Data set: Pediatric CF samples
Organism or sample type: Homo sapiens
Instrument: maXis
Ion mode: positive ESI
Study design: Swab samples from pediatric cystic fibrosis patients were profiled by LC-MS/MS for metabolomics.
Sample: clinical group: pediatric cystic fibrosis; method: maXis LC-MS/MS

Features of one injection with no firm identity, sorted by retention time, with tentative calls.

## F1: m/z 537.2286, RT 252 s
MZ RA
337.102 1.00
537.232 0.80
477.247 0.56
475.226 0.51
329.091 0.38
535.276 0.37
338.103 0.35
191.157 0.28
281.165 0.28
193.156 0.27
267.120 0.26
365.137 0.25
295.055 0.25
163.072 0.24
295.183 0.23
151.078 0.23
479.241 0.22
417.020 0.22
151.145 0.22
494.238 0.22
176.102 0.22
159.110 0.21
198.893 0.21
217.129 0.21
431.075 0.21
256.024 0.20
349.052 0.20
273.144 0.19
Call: The ion is C25H38NaO11+. Another ion of the same compound would help confirm this. Much of the strong signal is not assigned to this ion.

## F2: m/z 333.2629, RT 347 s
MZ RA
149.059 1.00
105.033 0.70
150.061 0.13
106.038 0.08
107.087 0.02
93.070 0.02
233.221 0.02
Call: Tentative formulas, best first: C18H37O5+ 0.76. If right, neutral C18H36O5, [M+H]+.

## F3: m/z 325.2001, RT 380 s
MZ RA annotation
105.034 1.00 C7H5O+
149.060 0.62 C9H9O2+
199.042 0.23
225.061 0.14
106.034 0.12
150.058 0.11
207.043 0.08
77.039 0.08 C6H5+
201.038 0.08
215.026 0.07
105.069 0.07 C8H9+
181.031 0.07
281.121 0.07
139.037 0.06
164.045 0.06
200.055 0.06
276.271 0.06
161.056 0.06
173.095 0.06
193.065 0.06
205.012 0.06
232.095 0.06
173.022 0.06
81.070 0.05 C6H9+
163.027 0.05
179.033 0.05
117.071 0.05
137.055 0.05
Call: C18H29O5+; most likely C18H28O5 as [M+H]+. No structure assigned. Class: Benzene and substituted derivatives. Confidence 0.83.
Candidates for C18H28O5 [M+H]+, with the chance of each: 2-[2-[2-(2-methylbutoxy)ethoxy]ethoxy]ethyl benzoate, CCC(C)COCCOCCOCCOC(=O)c1ccccc1, p=0.20; 2-(3-hexoxy-2-hydroxypropoxy)ethyl benzoate, CCCCCCOCC(O)COCCOC(=O)c1ccccc1, p=0.17; 2-[2-(2-pentoxyethoxy)ethoxy]ethyl benzoate, CCCCCOCCOCCOCCOC(=O)c1ccccc1, p=0.14; something else, p=0.49

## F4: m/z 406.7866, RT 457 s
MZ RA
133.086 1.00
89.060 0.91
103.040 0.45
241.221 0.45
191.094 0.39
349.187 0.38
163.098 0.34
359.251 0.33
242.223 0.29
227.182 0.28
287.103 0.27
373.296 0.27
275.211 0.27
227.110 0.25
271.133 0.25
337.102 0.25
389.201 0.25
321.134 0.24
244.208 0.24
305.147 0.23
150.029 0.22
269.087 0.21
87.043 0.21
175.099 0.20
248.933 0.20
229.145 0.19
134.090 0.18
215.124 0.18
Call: Small ions: 150.029 C6H4N3O2+, 133.086 C6H13O3+, 89.060 C4H9O2+. Commonly read as 133.086 (polyethylene glycol unit), 89.060 (polyethylene glycol unit), though other structures fit.

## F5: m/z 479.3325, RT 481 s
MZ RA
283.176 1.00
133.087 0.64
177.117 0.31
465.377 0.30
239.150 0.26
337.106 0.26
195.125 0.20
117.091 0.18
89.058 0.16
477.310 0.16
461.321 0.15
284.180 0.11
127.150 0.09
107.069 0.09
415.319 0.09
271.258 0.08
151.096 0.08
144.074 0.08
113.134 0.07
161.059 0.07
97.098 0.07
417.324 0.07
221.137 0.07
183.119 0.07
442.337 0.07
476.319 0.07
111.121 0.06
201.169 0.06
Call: Neutral losses: H2O to 461.321. Small ions: 117.091 C6H13O2+.

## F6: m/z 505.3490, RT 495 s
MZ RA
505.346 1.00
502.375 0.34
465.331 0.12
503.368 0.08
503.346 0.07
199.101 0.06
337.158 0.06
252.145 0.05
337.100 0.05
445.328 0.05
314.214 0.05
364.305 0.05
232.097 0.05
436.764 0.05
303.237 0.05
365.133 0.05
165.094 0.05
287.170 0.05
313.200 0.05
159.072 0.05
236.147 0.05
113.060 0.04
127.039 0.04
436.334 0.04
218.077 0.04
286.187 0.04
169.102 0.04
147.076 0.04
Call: Neutral losses: C2H4O2 to 445.328. Small ions: 147.076 C5H11N2O3+, 127.039 C6H7O3+, 113.060 C6H9O2+.

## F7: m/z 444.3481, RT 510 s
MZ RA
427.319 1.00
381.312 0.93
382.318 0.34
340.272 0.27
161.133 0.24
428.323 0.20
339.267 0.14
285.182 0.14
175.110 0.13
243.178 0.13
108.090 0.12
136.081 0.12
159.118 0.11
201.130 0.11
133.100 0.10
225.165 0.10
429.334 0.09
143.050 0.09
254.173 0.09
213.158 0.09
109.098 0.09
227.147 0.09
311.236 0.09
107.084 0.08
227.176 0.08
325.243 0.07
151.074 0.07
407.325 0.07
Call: Small ions: 161.133 C12H17+, 133.100 C10H13+.

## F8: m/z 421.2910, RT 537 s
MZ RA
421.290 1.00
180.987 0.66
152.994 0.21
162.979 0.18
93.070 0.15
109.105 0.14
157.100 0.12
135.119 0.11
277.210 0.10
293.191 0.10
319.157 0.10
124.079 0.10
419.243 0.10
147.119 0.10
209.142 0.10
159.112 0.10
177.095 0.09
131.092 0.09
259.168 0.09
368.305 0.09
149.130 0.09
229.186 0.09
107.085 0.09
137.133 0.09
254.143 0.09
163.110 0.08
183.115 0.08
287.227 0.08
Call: Small ions: 159.112 C7H15N2O2+, 157.100 C12H13+, 137.133 C10H17+, 107.085 C8H11+, 93.070 C7H9+.

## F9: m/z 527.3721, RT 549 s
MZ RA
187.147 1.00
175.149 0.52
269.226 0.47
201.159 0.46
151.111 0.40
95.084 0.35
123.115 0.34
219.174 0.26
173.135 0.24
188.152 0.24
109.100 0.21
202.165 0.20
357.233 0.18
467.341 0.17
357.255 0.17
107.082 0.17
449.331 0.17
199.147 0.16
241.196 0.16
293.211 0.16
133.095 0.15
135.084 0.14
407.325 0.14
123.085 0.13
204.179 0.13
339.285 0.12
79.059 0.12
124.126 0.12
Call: Best ion formula, uncertain: C33H51O5+. Much of the strong signal is not assigned to this ion.

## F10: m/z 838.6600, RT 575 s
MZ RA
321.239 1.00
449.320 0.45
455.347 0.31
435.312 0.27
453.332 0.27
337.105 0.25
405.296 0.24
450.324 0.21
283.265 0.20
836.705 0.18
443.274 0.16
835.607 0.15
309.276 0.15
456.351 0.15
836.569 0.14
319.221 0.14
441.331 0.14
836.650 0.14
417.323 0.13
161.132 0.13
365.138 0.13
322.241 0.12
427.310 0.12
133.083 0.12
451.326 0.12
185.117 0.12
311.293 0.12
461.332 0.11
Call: Small ions: 161.132 C12H17+.

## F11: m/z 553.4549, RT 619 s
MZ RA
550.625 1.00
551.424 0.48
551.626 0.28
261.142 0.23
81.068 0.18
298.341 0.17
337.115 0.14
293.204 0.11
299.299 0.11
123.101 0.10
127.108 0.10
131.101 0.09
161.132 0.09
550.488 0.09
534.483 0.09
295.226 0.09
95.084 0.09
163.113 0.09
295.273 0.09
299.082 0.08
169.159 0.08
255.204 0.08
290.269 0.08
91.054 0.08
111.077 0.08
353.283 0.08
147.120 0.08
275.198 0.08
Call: Small ions: 169.159 C11H21O+, 161.132 C12H17+, 91.054 C7H7+.

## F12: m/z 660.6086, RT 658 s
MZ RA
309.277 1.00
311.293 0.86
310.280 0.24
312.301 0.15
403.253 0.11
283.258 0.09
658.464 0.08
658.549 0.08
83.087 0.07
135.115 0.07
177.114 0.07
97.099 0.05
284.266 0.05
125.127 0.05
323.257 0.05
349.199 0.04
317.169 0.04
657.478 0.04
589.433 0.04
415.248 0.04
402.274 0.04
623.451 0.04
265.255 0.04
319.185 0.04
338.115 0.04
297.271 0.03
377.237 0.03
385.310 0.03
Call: Tentative formulas, best first: C39H82NO6+ 0.14.

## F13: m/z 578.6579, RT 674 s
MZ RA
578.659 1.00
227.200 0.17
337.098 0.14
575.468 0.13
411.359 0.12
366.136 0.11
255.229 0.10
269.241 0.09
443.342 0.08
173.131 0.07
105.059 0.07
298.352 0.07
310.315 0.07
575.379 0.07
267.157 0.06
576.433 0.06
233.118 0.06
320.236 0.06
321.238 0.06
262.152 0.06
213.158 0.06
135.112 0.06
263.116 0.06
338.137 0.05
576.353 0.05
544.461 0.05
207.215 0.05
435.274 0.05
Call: Small ions: 173.131 C13H17+, 135.112 C5H15N2O2+.

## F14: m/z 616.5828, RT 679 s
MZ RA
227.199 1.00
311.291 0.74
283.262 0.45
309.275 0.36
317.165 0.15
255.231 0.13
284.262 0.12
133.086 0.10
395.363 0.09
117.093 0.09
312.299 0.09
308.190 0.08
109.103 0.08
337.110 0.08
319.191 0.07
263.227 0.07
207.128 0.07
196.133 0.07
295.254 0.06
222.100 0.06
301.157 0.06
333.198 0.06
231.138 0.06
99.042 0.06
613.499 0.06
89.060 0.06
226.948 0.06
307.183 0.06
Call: Small ions: 133.086 C6H13O3+, 89.060 C4H9O2+.

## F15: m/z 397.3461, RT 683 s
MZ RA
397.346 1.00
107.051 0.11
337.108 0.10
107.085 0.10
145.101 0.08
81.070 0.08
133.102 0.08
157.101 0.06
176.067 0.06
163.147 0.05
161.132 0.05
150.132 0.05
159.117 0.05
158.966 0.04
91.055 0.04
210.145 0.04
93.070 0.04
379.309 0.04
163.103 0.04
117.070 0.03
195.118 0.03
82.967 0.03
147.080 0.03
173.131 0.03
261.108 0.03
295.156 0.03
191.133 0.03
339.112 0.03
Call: Best ion formula, uncertain: C28H45O+. A better scan would help confirm this.

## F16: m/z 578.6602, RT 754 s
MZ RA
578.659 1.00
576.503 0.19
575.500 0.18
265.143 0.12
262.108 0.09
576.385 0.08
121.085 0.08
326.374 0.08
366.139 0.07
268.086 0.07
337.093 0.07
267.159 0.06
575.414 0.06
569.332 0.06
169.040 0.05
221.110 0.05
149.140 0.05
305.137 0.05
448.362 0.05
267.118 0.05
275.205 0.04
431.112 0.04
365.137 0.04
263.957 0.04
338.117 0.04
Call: Small ions: 149.140 C5H17N4O+, 121.085 C5H13O3+.

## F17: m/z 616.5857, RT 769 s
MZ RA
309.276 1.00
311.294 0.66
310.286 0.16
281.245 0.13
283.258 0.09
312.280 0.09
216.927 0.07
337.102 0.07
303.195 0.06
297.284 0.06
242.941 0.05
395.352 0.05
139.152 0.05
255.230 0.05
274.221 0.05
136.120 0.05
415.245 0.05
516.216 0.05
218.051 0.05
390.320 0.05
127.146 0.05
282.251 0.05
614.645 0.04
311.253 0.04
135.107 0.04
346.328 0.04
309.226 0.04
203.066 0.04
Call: Tentative formulas, best first: C37H78NO5+ 0.56. If right, neutral C37H74O5, [M+NH4]+. Under C37H78NO5+: fragments: 390.320 C21H44NO5+, 311.294 C20H39O2+, 309.276 C20H37O2+, 255.230 C16H31O2+.
